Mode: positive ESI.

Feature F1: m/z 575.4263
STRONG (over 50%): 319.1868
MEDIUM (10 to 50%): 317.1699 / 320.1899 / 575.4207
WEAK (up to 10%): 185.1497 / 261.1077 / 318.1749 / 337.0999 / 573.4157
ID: Ion formula probably C33H60NaO6+. (p = 0.58). RT 10.4 min.
Peak assignments: 261.1077: C13H18NaO4+ | 317.1699: C17H26NaO4+ | 319.1868: C17H28NaO4+

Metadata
Organism or sample type: Homo sapiens
Acquired on: maXis
Study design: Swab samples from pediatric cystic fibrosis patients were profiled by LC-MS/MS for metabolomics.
Clinical group: pediatric cystic fibrosis
Method: maXis LC-MS/MS
Title: Pediatric CF samples
